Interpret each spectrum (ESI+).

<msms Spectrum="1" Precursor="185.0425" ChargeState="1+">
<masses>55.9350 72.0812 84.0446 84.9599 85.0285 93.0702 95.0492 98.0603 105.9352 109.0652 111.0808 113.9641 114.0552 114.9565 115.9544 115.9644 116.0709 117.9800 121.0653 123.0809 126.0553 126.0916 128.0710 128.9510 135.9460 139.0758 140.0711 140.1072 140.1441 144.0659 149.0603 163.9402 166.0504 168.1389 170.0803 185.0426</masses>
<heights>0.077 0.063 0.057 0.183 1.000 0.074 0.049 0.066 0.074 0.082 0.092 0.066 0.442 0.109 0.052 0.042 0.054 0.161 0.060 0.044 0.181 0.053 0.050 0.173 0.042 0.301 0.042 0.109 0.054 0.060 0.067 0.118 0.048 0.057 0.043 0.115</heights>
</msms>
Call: Tentative composition C6H10NaO5+. The call may need more than this one scan. Much of the strong signal is not assigned to this ion. Retention time: 0.5 min.

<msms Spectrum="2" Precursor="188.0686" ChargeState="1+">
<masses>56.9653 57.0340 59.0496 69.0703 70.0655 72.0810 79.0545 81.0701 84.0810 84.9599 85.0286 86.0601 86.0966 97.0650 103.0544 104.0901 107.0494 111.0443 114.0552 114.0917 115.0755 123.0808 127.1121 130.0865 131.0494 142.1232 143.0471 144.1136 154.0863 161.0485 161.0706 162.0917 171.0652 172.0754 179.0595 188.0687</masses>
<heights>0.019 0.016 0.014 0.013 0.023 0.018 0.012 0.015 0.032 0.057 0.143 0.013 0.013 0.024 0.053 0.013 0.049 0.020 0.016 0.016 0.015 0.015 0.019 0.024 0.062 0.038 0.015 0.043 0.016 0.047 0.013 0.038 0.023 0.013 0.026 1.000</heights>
<ann>"" "C3H5O+" "C3H7O+" "C5H9+" "C4H8N+" "" "C6H7+ (*c1ccccc1)" "C6H9+" "C5H10N+" "" "C4H5O2+" "C4H8NO+" "" "C6H9O+ (loss of C3H2NNaO)" "C8H7+ (loss of CH4NNaO2)" "" "C7H7O+ (loss of C2H4NNaO)" "C6H7O2+ (loss of C3H4NNa)" "C5H8NO2+ (loss of C4H3Na)" "" "" "C8H11O+ (loss of CNNaO)" "" "" "C9H7O+ (loss of H4NNaO)" "" "C8H8NaO+ (loss of CH3NO)" "" "" "" "" "" "C9H10NNaO+•" "" "" "precursor"</ann>
</msms>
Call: [M+Na]+ of C9H11NO2, probably Phenylalanine, NC(Cc1ccccc1)C(=O)O. This ion alone may not settle the call. Retention time: 0.5 min.

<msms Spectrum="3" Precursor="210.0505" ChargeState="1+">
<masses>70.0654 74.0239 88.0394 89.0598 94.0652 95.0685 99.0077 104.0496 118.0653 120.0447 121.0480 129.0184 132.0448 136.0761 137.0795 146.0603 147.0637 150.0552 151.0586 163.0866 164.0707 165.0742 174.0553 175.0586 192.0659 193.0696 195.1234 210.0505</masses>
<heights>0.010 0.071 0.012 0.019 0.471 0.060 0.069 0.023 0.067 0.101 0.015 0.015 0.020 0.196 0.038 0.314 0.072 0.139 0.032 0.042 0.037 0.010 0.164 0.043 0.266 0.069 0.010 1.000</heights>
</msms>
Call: Fragments with one fitting formula: 99.0077 C4H3O3+, 74.0239 C2H4NO2+. Retention time: 0.5 min.

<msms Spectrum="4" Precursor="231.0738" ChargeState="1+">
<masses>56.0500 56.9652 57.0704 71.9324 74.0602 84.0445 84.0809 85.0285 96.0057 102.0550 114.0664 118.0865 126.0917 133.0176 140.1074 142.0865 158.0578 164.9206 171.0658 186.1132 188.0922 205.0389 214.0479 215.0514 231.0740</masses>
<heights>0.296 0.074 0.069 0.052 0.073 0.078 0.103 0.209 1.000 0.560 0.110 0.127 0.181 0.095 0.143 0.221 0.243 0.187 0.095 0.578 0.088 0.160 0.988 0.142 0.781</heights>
<ann>"C3H6N+" "" "C4H9+" "" "C3H8NO+" "C4H6NO+" "C5H10N+" "C4H5O2+" "C2H3NNaO2+" "C4H8NO2+" "" "" "C7H12NO+" "" "" "" "C8H9NNaO+ (loss of C2H3NO2)" "" "" "" "" "" "C10H9NNaO3+ (loss of NH3)" "" "precursor"</ann>
</msms>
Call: [M+Na]+ of C10H12N2O3, probably Kynurenine, Nc1ccccc1C(=O)CC(N)C(=O)O. Retention time: 0.5 min.
Ranked candidates for C10H12N2O3 [M+Na]+: 0.81 Kynurenine, Nc1ccccc1C(=O)CC(N)C(=O)O; 0.19 none of these

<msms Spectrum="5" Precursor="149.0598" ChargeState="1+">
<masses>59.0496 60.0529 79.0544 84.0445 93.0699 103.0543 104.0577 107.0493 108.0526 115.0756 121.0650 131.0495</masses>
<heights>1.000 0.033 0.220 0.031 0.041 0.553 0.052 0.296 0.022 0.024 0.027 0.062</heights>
<ann>"" "" "C6H7+ (loss of C3H2O2)" "" "C7H9+ (loss of C2O2)" "C8H7+ (loss of CH2O2)" "" "C7H7O+ (loss of C2H2O)" "" "" "" "C9H7O+ (loss of H2O)"</ann>
</msms>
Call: Composition C9H9O2+; not identified further. Retention time: 0.5 min.

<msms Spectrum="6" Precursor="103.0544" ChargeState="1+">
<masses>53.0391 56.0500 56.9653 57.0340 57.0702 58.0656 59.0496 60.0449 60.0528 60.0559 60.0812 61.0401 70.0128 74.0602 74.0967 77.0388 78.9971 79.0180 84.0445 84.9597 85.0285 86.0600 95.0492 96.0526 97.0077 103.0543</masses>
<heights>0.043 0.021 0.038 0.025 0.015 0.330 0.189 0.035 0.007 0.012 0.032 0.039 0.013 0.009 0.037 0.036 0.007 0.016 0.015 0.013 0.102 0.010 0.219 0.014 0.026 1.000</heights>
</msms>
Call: Composition C8H7+; not identified further. Possibly formed in the source. Retention time: 0.5 min.

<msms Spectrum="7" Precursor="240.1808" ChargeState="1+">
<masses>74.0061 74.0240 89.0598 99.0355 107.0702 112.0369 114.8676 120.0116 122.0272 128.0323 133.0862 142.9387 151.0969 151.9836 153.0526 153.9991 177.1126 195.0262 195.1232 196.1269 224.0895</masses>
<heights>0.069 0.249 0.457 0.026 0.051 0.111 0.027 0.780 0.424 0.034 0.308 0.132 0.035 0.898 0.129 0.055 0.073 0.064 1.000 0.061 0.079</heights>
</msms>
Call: Tentative composition C10H26NO5+. Retention time: 0.5 min.

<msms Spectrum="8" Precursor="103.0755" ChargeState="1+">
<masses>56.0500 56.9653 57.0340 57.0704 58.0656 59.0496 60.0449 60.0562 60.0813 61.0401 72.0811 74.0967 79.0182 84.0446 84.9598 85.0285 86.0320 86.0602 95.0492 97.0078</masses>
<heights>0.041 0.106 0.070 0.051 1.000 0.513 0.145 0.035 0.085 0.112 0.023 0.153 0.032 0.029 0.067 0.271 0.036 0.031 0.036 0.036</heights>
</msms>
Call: Composition C5H11O2+; not identified further. This scan alone may not settle the call. Retention time: 0.6 min.

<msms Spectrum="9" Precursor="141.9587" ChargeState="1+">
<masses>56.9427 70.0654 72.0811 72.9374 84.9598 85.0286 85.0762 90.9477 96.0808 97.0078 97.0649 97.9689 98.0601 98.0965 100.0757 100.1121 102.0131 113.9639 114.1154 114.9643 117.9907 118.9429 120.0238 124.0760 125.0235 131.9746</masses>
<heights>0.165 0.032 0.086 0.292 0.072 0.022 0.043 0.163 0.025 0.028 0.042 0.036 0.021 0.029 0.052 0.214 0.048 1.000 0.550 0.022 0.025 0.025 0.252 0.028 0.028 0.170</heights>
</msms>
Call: Reads as inorganic or metal-containing ion. Retention time: 0.6 min.

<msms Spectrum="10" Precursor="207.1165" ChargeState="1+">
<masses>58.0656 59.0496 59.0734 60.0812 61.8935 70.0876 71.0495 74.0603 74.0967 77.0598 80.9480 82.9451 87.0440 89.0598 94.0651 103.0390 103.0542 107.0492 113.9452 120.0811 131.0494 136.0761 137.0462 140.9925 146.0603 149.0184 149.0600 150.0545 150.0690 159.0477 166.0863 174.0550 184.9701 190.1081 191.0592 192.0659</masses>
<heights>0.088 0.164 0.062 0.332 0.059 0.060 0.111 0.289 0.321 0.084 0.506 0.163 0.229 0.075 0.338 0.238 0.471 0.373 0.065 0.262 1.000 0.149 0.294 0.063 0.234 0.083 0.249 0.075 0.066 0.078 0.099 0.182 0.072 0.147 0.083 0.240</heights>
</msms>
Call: Fragments with one fitting formula: 103.0542 C8H7+, 89.0598 C4H9O2+, 87.0440 C4H7O2+, 77.0598 C3H9O2+, 74.0967 C4H12N+, 74.0603 C3H8NO+, 71.0495 C4H7O+, 60.0812 C3H10N+, 59.0496 C3H7O+, 58.0656 C3H8N+. Retention time: 0.6 min.

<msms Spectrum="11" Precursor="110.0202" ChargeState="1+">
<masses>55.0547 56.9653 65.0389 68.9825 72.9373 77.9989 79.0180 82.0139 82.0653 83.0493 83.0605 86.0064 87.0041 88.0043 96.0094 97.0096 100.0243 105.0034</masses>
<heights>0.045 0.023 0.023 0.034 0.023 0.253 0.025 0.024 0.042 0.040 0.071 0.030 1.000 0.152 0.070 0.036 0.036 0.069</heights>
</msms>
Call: Reads as magnesium adduct ion (MgC2H4N3O+). Retention time: 0.7 min.

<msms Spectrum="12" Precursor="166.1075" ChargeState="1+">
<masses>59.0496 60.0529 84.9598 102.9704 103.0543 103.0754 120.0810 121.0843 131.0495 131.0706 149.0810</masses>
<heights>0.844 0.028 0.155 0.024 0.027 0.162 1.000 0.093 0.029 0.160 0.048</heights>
<ann>"C3H7O+" "" "" "" "" "C5H11O2+ (loss of CH5NO2)" "" "" "" "C6H11O3+ (loss of H2O + NH3)" "C6H13O4+ (loss of NH3)"</ann>
</msms>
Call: C6H16NO4+; most likely C6H12O4 as [M+NH4]+. No structure assigned. Retention time: 0.7 min.

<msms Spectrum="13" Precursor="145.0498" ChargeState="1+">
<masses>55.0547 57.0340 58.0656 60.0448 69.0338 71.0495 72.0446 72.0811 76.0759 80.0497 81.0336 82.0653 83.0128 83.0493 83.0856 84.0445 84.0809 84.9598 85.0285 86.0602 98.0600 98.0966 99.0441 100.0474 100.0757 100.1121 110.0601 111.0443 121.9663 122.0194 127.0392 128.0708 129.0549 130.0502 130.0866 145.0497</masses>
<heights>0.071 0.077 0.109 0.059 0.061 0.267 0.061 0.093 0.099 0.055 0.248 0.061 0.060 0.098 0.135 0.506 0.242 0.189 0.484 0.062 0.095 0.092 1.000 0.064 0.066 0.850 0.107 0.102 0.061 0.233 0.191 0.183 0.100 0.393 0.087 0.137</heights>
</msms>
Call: Precursor loses CH2O2 to 99.0441, C2H4O2 to 85.0285, CH2O2 + H2O to 81.0336, C2H2O3 to 71.0495. Fragments with one fitting formula: 129.0549 C6H9O3+, 127.0392 C6H7O3+, 111.0443 C6H7O2+, 110.0601 C6H8NO+, 99.0441 C5H7O2+, 85.0285 C4H5O2+, 84.0445 C4H6NO+, 83.0493 C5H7O+, 83.0128 C4H3O2+, 82.0653 C5H8N+, 81.0336 C5H5O+, 80.0497 C5H6N+, 72.0446 C3H6NO+, 71.0495 C4H7O+, 69.0338 C4H5O+, 57.0340 C3H5O+, 55.0547 C4H7+. Commonly read as 84.0445 (glutamate or glutamine fragment), though other structures fit. Retention time: 0.7 min.

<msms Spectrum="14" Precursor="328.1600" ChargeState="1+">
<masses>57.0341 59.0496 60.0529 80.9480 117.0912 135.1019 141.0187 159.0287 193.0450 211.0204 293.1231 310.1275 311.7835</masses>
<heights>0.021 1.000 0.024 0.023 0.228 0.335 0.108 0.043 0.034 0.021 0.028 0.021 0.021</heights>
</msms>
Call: Candidate ion formulas, none certain: C12H26NO9+, score 0.73. Under C12H26NO9+: main product ions: 159.0287 C6H7O5+, 141.0187 C6H5O4+, 135.1019 C6H15O3+, 117.0912 C6H13O2+, 59.0496 C3H7O+. Retention time: 0.7 min.

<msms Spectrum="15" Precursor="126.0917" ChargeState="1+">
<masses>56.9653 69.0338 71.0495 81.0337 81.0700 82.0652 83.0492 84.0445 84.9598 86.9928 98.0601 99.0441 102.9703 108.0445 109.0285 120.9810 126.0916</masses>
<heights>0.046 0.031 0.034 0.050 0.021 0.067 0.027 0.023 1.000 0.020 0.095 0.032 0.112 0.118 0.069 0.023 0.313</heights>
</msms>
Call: Composition C7H12NO+; not identified further. This scan alone may not settle the call. Much of the strong signal is not assigned to this ion. Retention time: 0.7 min.

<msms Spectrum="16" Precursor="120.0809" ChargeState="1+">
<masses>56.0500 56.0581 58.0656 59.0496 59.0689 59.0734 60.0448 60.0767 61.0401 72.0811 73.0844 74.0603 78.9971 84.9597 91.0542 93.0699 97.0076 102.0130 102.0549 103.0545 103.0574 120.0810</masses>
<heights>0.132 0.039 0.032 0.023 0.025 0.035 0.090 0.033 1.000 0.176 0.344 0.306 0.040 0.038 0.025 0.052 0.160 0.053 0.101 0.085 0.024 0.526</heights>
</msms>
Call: Composition C8H10N+; not identified further. This scan alone may not settle the call. Retention time: 0.7 min.

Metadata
Species: Homo sapiens
MS platform: Q Exactive
Study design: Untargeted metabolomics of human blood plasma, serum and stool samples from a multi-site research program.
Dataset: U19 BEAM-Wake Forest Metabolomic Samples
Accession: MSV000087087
